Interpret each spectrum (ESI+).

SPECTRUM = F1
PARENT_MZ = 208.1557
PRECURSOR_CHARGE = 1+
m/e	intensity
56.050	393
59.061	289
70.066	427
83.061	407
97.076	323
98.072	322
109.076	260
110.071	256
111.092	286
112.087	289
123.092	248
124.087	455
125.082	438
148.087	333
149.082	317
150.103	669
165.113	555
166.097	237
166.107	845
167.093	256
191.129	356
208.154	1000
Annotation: Precursor loses NH3 to 191.129, C3H9N to 149.082. Fragments with one fitting formula: 150.103 C8H12N3+, 148.087 C8H10N3+, 125.082 C5H9N4+, 124.087 C6H10N3+, 123.092 C7H11N2+, 112.087 C5H10N3+, 111.092 C6H11N2+, 110.071 C5H8N3+, 109.076 C6H9N2+, 98.072 C4H8N3+, 97.076 C5H9N2+, 83.061 C4H7N2+, 59.061 C2H7N2+. Often a marker: 110.071 (histidine immonium); isomers are possible. RT = 9.8 min

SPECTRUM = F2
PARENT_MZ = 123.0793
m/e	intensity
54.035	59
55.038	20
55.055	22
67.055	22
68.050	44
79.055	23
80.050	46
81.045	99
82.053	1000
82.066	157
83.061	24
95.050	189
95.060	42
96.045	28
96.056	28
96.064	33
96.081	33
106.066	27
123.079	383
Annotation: Fragments with one fitting formula: 95.050 C6H7O+, 82.066 C5H8N+, 81.045 C4H5N2+, 54.035 C3H4N+. RT = 10.1 min

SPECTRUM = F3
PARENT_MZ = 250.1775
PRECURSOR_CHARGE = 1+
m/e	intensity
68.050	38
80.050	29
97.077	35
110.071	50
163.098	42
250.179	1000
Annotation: Ion C11H20N7+, likely [M+H]+ of C11H19N7; structure open. (p = 0.72). RT = 10.1 min.
Peak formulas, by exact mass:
- m/z 68.050 C4H6N+
- m/z 80.050 C5H6N+
- m/z 97.077 C5H9N2+
- m/z 110.071 C5H8N3+
- m/z 163.098 C8H11N4+
- m/z 250.179 C11H20N7+ precursor
Possible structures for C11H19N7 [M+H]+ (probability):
- 0.11 CCCNCc1cn(Cc2ncnn2CC)nn1
- 0.04 N=C1N=CCN1CCNCCC[N+]1=CCN=C1[NH-]
- 0.04 CCn1ncnc1Cn1cc(CNC(C)C)nn1
- 0.81 not listed

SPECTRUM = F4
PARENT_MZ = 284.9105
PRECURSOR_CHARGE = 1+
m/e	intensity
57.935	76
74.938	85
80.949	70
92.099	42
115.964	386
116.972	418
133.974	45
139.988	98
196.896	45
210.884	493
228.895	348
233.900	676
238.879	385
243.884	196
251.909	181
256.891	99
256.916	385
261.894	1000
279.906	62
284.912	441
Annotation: Likely inorganic or metal-containing ion. (p = 0.80). RT = 10.2 min

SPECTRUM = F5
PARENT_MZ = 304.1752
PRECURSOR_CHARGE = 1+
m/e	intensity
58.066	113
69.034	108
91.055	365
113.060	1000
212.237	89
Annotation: Likely C=C(C)C(=O)OCCOCCOCCOC(=O)C(=C)C (C14H22O6, [M+NH4]+). Class: Carboxylic acids and derivatives. (p = 0.75). RT = 10.2 min.
Peak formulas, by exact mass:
- m/z 69.034 C4H5O+ (*C(=O)C(=C)C)
- m/z 91.055 C7H7+
- m/z 113.060 C6H9O2+ (*CCOC(=O)C(=C)C)
Possible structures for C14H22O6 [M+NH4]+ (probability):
- 0.75 C=C(C)C(=O)OCCOCCOCCOC(=O)C(=C)C
- 0.25 not listed

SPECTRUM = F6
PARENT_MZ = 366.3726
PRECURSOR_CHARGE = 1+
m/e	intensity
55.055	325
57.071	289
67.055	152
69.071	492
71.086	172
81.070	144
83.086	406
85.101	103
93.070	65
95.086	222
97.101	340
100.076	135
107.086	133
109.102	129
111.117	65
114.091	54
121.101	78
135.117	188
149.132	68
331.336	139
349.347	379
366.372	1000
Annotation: Ion C24H48NO+, likely [M+H]+ of C24H47NO; structure open. (p = 0.93). RT = 10.0 min.
Peak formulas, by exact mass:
- m/z 55.055 C4H7+
- m/z 57.071 C4H9+
- m/z 67.055 C5H7+
- m/z 69.071 C5H9+
- m/z 71.086 C5H11+
- m/z 81.070 C6H9+
- m/z 83.086 C6H11+
- m/z 85.101 C6H13+
- m/z 93.070 C7H9+
- m/z 95.086 C7H11+
- m/z 97.101 C7H13+
- m/z 100.076 C5H10NO+
- m/z 107.086 C8H11+
- m/z 109.102 C8H13+
- m/z 111.117 C8H15+
- m/z 114.091 C6H12NO+
- m/z 121.101 C9H13+
- m/z 135.117 C10H15+
- m/z 149.132 C11H17+
- m/z 331.336 C24H43+
- m/z 349.347 C24H45O+
- m/z 366.372 C24H48NO+ precursor

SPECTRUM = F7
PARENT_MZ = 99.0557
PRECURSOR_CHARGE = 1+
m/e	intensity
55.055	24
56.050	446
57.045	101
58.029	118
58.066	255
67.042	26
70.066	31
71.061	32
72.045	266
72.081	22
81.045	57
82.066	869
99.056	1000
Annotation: Ion C4H7N2O+, likely [M+H]+ of C4H6N2O; structure open. RT = 10.1 min

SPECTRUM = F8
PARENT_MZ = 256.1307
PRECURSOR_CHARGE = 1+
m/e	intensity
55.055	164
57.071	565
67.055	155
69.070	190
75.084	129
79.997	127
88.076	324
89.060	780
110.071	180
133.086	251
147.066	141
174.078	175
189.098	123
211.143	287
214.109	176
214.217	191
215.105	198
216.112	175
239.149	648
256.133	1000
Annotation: Fragments with one fitting formula: 133.086 C6H13O3+, 110.071 C5H8N3+, 89.060 C4H9O2+, 88.076 C4H10NO+, 69.070 C5H9+, 67.055 C5H7+, 57.071 C4H9+, 55.055 C4H7+. Often a marker: 133.086 (polyethylene glycol unit), 110.071 (histidine immonium), 89.060 (polyethylene glycol unit); isomers are possible. RT = 10.1 min

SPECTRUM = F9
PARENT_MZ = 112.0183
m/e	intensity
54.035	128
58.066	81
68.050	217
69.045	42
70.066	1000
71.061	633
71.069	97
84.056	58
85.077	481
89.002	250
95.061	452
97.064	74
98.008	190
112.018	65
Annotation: No confident match or formula. RT = 10.1 min

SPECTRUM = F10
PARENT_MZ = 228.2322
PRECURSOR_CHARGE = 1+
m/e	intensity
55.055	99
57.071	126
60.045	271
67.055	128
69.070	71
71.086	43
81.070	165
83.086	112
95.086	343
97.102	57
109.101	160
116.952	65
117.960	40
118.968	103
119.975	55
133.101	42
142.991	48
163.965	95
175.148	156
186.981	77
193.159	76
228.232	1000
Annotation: Ion C14H30NO+, likely [M+H]+ of C14H29NO; structure open. (p = 0.86). RT = 10.0 min.
Peak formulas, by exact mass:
- m/z 55.055 C4H7+
- m/z 57.071 C4H9+
- m/z 60.045 C2H6NO+
- m/z 67.055 C5H7+
- m/z 69.070 C5H9+
- m/z 71.086 C5H11+
- m/z 81.070 C6H9+
- m/z 83.086 C6H11+
- m/z 95.086 C7H11+
- m/z 97.102 C7H13+
- m/z 109.101 C8H13+
- m/z 228.232 C14H30NO+ precursor
Possible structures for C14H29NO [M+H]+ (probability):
- 0.15 Tetradecanamide, CCCCCCCCCCCCCC(N)=O
- 0.07 N-dodecylacetamide, CCCCCCCCCCCCNC(C)=O
- 0.78 not listed

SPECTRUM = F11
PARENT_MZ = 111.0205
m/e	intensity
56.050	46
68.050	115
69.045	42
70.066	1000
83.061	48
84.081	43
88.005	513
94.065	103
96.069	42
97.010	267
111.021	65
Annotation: No annotation. RT = 10.0 min

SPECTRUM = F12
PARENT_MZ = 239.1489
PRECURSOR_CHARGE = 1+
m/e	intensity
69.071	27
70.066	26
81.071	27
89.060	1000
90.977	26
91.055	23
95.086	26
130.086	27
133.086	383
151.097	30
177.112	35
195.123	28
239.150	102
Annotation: Likely pentaethylene glycol, OCCOCCOCCOCCOCCO (C10H22O6, [M+H]+). Class: Organooxygen compounds. (p = 0.90). RT = 9.9 min.
Peak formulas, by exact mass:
- m/z 89.060 C4H9O2+ (*CCOCCO)
- m/z 133.086 C6H13O3+ (*CCOCCOCCO)
- m/z 239.150 C10H23O6+ precursor
Possible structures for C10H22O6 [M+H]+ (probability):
- 0.90 pentaethylene glycol, OCCOCCOCCOCCOCCO
- 0.10 not listed

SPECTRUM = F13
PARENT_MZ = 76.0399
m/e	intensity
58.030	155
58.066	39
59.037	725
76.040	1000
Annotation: Tentative composition C2H6NO2+. (p = 0.67). RT = 10.2 min.
Peak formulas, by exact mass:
- m/z 58.030 C2H4NO+
- m/z 76.040 C2H6NO2+ precursor
Possible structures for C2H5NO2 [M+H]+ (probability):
- 0.11 N,N-dihydroxyethenamine, C=CN(O)O
- 0.08 Glycine, NCC(=O)O
- 0.06 Nitroethane, CC[N+](=O)[O-]
- 0.05 2-hydroxyacetamide, NC(=O)CO
- 0.04 Acetohydroxamic acid, CC(=O)NO
- 0.66 not listed

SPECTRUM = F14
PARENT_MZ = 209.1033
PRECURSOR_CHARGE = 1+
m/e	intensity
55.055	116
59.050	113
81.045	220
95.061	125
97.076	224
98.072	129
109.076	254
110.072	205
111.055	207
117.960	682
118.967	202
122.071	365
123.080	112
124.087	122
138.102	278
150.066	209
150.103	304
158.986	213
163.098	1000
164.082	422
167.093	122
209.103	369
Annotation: Ion C9H13N4O2+, likely [M+H]+ of C9H12N4O2; structure open. (p = 0.76). RT = 10.0 min.
Peak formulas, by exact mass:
- m/z 55.055 C4H7+
- m/z 59.050 C3H7O+
- m/z 81.045 C4H5N2+
- m/z 95.061 C5H7N2+
- m/z 97.076 C5H9N2+
- m/z 98.072 C4H8N3+
- m/z 109.076 C6H9N2+
- m/z 110.072 C5H8N3+
- m/z 111.055 C5H7N2O+
- m/z 122.071 C6H8N3+
- m/z 123.080 C6H9N3+•
- m/z 124.087 C6H10N3+
- m/z 138.102 C7H12N3+
- m/z 150.066 C7H8N3O+
- m/z 150.103 C8H12N3+
- m/z 163.098 C8H11N4+
- m/z 164.082 C8H10N3O+
- m/z 167.093 C7H11N4O+
- m/z 209.103 C9H13N4O2+ precursor

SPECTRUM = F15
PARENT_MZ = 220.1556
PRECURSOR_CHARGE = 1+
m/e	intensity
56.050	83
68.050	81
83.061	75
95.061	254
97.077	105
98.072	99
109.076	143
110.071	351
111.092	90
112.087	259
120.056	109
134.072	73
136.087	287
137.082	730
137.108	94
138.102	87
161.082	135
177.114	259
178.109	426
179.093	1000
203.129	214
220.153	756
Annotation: Precursor loses NH3 to 203.129, C3H6 to 178.109, C3H9N to 161.082. Fragments with one fitting formula: 138.102 C7H12N3+, 137.108 C8H13N2+, 136.087 C7H10N3+, 134.072 C7H8N3+, 120.056 C6H6N3+, 112.087 C5H10N3+, 111.092 C6H11N2+, 110.071 C5H8N3+, 109.076 C6H9N2+, 97.077 C5H9N2+, 95.061 C5H7N2+, 83.061 C4H7N2+, 56.050 C3H6N+. Often a marker: 110.071 (histidine immonium); isomers are possible. RT = 9.8 min

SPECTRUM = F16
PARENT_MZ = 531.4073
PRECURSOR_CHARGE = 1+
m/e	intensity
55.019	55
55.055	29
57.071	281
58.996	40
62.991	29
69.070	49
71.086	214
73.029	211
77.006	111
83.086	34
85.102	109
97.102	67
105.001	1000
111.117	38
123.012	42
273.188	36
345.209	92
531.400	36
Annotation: Likely CCCCCCCCCCCCOC(=O)CCSCCC(=O)OCCCCCCC(O)CCCCC or a close isomer (C30H58O5S, [M+H]+). (p = 0.87). RT = 10.0 min.
Peak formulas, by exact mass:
- m/z 55.019 C3H3O+
- m/z 57.071 C4H9+
- m/z 58.996 C2H3S+
- m/z 69.070 C5H9+
- m/z 71.086 C5H11+
- m/z 73.029 C3H5O2+
- m/z 77.006 C2H5OS+
- m/z 85.102 C6H13+
- m/z 97.102 C7H13+
- m/z 105.001 C3H5O2S+
- m/z 123.012 C3H7O3S+
- m/z 345.209 C18H33O4S+
Possible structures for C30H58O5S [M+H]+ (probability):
- 0.30 Didodecyl 3,3'-sulphinylbispropionate, CCCCCCCCCCCCOC(=O)CC[S+]([O-])CCC(=O)OCCCCCCCCCCCC
- 0.05 CCCCCCCCCCCCOC(=O)CCSCCC(=O)OCCCCCCC(O)CCCCC
- 0.04 CCCCCCCCCCCCOC(=O)CCSCC(O)C(=O)OCCCCCCCCCCCC
- 0.03 CC(C)CCCCCCCCCOC(=O)CC[S+]([O-])CCC(=O)OCCCCCCCCCC(C)C (in silico)
- 0.03 CCCCCCCCCCCCOC(=O)CCSCCC(=O)OCCCCCCCCCCCCO (in silico)
- 0.55 not listed

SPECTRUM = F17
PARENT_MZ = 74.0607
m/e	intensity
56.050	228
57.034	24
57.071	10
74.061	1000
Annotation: Tentative composition C3H8NO+. (p = 0.89). RT = 10.1 min.
Peak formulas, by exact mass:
- m/z 56.050 C3H6N+
- m/z 57.034 C3H5O+
- m/z 74.061 C3H8NO+ precursor
Possible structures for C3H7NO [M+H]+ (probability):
- 0.15 2-aminoprop-2-en-1-ol, C=C(N)CO
- 0.11 N-Methylacetamide, CNC(C)=O
- 0.09 Propanamide, CCC(N)=O
- 0.08 3-aminoprop-2-en-1-ol, NC=CCO
- 0.07 Aminoacetone, CC(=O)CN
- 0.50 not listed

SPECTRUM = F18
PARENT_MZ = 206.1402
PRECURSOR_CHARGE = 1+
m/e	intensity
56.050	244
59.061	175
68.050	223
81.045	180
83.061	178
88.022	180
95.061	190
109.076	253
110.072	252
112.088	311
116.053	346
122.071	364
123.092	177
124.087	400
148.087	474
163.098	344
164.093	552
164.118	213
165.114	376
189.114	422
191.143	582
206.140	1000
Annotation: Ion formula C10H16N5+; adduct and structure open. (p = 0.97). RT = 10.1 min.
Peak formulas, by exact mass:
- m/z 56.050 C3H6N+
- m/z 59.061 C2H7N2+
- m/z 68.050 C4H6N+
- m/z 81.045 C4H5N2+
- m/z 83.061 C4H7N2+
- m/z 95.061 C5H7N2+
- m/z 109.076 C6H9N2+
- m/z 110.072 C5H8N3+
- m/z 112.088 C5H10N3+
- m/z 122.071 C6H8N3+
- m/z 123.092 C7H11N2+
- m/z 124.087 C6H10N3+
- m/z 148.087 C8H10N3+
- m/z 163.098 C8H11N4+
- m/z 164.093 C7H10N5+
- m/z 164.118 C9H14N3+
- m/z 165.114 C8H13N4+
- m/z 189.114 C10H13N4+
- m/z 206.140 C10H16N5+ precursor

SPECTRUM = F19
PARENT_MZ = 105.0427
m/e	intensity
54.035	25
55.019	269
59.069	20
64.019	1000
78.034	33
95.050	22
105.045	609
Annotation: No annotation. RT = 10.2 min

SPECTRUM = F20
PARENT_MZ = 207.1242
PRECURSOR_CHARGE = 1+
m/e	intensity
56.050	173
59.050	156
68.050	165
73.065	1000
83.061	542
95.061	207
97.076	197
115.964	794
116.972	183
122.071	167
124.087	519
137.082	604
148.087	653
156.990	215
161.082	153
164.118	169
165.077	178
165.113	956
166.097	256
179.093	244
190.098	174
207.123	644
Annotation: Precursor loses NH3 to 190.098, C2H4 to 179.093, C2H2O to 165.113, C3H6 to 165.077. Fragments with one fitting formula: 164.118 C9H14N3+, 148.087 C8H10N3+, 124.087 C6H10N3+, 122.071 C6H8N3+, 97.076 C5H9N2+, 95.061 C5H7N2+, 83.061 C4H7N2+, 73.065 C4H9O+, 68.050 C4H6N+, 59.050 C3H7O+, 56.050 C3H6N+. RT = 10.2 min

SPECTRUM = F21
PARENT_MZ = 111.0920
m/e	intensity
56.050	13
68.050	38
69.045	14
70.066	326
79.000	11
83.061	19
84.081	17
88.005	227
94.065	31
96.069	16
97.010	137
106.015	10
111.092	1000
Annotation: Ion formula C6H11N2+; adduct and structure open. RT = 9.9 min

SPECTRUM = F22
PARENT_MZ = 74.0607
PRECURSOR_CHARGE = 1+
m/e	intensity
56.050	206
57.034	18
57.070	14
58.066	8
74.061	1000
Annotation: Tentative composition C3H8NO+. (p = 0.89). RT = 10.0 min.
Peak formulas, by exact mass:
- m/z 56.050 C3H6N+
- m/z 57.034 C3H5O+
- m/z 74.061 C3H8NO+ precursor
Possible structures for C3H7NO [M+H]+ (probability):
- 0.15 2-aminoprop-2-en-1-ol, C=C(N)CO
- 0.11 N-Methylacetamide, CNC(C)=O
- 0.09 Propanamide, CCC(N)=O
- 0.08 3-aminoprop-2-en-1-ol, NC=CCO
- 0.07 Aminoacetone, CC(=O)CN
- 0.50 not listed

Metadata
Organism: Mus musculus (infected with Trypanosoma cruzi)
MS platform: Q Exactive
Study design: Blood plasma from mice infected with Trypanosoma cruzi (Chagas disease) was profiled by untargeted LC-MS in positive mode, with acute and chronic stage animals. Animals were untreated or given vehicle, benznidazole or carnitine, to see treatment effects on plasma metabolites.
Sample: treatment: vehicle; method: polar C18, positive mode, Q Exactive; extract: methanol (100%); health: acute Chagas disease; latitude and longitude as deposited: 35.19 N, 97.44 W; material: blood plasma
Project: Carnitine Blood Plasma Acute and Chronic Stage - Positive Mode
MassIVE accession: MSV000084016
